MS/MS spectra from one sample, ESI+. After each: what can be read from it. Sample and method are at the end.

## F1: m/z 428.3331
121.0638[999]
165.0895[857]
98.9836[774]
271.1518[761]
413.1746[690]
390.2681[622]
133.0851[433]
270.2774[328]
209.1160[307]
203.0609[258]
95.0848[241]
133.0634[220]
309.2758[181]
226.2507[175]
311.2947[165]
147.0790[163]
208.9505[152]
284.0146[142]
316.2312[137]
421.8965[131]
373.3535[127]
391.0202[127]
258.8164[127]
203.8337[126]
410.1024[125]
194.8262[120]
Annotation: Best ion formula, uncertain: C24H46NO5+. Confidence 0.83. Eluted at 17.6 min.
Peak assignments: m/z 95.0848 C7H11+ | m/z 121.0638 C8H9O+ | m/z 133.0634 C9H9O+ | m/z 147.0790 C10H11O+ | m/z 165.0895 C10H13O2+ | m/z 209.1160 C12H17O3+ | m/z 226.2507 C15H32N+ | m/z 270.2774 C17H36NO+ | m/z 271.1518 C14H23O5+ | m/z 309.2758 C20H37O2+

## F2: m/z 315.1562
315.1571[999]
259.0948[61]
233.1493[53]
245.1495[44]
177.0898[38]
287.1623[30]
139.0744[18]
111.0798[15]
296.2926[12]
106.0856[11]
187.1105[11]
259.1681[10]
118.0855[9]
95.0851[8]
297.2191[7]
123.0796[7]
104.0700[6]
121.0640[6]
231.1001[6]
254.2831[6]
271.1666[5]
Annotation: Best ion formula, uncertain: C19H23O4+. This scan alone may not settle the call. Confidence 0.83. Eluted at 17.6 min.
Peak assignments: m/z 95.0851 C7H11+ | m/z 111.0798 C7H11O+ | m/z 121.0640 C8H9O+ | m/z 123.0796 C8H11O+ | m/z 139.0744 C8H11O2+ | m/z 177.0898 C11H13O2+ | m/z 187.1105 C13H15O+ | m/z 231.1001 C14H15O3+ | m/z 259.0948 C15H15O4+ | m/z 259.1681 C17H23O2+ | m/z 271.1666 C18H23O2+ | m/z 287.1623 C18H23O3+ | m/z 315.1571 precursor

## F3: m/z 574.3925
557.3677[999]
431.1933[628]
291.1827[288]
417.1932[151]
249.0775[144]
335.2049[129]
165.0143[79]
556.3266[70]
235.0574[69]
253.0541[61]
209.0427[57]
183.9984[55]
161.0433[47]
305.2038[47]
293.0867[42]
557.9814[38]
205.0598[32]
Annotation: Composition C30H56NO9+; not identified further. This scan alone may not settle the call. Eluted at 17.7 min.

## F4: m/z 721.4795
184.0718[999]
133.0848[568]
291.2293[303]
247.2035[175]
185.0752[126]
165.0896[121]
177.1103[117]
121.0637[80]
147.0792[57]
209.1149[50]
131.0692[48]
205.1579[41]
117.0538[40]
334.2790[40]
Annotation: By mass alone: 133.0848 C6H13O3+, 121.0637 C8H9O+. Commonly read as 133.0848 (polyethylene glycol unit), though other structures fit. No confident formula. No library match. Eluted at 17.4 min.

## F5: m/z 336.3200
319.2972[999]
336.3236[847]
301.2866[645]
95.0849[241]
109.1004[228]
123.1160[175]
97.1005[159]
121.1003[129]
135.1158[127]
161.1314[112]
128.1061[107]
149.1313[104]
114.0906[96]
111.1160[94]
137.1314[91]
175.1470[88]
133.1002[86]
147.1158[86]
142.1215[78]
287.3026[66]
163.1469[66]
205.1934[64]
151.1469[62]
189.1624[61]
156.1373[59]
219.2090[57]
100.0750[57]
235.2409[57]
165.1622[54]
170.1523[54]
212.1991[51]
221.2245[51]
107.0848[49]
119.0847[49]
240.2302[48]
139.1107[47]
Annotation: By mass alone: 135.1158 C10H15+, 133.1002 C10H13+, 128.1061 C7H14NO+, 123.1160 C9H15+, 121.1003 C9H13+, 114.0906 C6H12NO+, 111.1160 C8H15+, 109.1004 C8H13+, 100.0750 C5H10NO+, 97.1005 C7H13+, 95.0849 C7H11+. No confident formula. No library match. Eluted at 17.6 min.

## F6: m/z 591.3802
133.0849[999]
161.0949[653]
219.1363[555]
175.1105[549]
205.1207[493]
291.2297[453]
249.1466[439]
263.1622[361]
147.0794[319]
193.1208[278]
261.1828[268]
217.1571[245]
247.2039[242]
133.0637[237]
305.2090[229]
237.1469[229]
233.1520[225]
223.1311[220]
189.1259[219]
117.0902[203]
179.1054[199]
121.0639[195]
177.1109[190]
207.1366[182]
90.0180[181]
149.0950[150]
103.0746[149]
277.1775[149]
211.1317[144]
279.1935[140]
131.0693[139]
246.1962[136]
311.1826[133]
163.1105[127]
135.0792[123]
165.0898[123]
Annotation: By mass alone: 163.1105 C11H15O+, 149.0950 C10H13O+, 135.0792 C9H11O+, 133.0849 C6H13O3+, 131.0693 C6H11O3+, 121.0639 C8H9O+, 117.0902 C6H13O2+, 103.0746 C5H11O2+. Commonly read as 133.0849 (polyethylene glycol unit), though other structures fit. Formula candidates: C29H55N2O10+ (score 0.50, explains 100%). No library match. Eluted at 17.5 min.

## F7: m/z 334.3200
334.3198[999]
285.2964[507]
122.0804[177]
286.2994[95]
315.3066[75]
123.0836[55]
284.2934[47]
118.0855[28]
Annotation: By mass alone: 122.0804 C4H12NO3+, 118.0855 C5H12NO2+. No confident formula. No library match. Eluted at 17.4 min.

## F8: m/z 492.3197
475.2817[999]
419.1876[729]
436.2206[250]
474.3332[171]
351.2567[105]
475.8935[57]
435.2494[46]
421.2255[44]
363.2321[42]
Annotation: Best ion formula, uncertain: C28H47NO4P+. This scan alone may not settle the call. Some main peaks are unassigned, so the spectrum may be mixed. Eluted at 17.5 min.

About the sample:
Source: Homo sapiens
Acquired on: LTQ Orbitrap Velos
Preparation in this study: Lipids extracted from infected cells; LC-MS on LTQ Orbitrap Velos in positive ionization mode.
Dose: MOI 5
Method: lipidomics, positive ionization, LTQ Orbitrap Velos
Time: 24 h post-infection
Material: cells
Treatment: icSARS-CoV infection
Strain: 2B4
Study: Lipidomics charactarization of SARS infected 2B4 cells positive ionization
